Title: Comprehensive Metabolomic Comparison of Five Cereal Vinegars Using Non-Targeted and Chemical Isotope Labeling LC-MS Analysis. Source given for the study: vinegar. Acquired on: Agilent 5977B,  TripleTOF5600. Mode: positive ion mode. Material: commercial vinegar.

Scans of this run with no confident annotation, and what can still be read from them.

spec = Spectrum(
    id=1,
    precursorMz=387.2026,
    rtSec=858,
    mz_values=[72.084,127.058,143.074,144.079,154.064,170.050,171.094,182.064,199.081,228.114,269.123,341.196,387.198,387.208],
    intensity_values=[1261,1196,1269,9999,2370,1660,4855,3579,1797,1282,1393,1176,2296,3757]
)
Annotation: Ion formula probably C20H27N4O4+.
Ranked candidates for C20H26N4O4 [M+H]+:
CC(C)C(CO)NC(=O)CC1NC(=O)N(CCc2c[nH]c3ccccc23)C1=O (0.20)
other (0.80)
Peaks:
143.074: C10H9N+•
154.064: C11H8N+
199.081: C7H11N4O3+
228.114: C13H14N3O+
269.123: C11H17N4O4+
341.196: C19H25N4O2+ (CH2O2 lost)

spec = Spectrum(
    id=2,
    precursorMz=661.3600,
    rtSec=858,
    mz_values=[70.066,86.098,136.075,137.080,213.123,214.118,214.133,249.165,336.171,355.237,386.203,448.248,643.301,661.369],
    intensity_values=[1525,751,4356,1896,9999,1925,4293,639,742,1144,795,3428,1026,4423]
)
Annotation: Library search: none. Formula: undetermined. Fragments with one fitting formula: 86.098 C5H12N+, 70.066 C4H8N+.

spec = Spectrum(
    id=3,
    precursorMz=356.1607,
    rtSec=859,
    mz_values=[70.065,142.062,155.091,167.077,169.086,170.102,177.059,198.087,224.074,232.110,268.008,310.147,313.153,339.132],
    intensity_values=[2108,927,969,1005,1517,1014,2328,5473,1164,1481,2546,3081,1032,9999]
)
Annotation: Ion formula probably C19H22N3O4+.
Peaks:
70.065: C4H8N+
142.062: C5H8N3O2+
169.086: C9H13O3+
198.087: C8H12N3O3+
232.110: C14H16O3+•
313.153: C18H21N2O3+ (HNCO lost)
339.132: C19H19N2O4+ (NH3 lost)
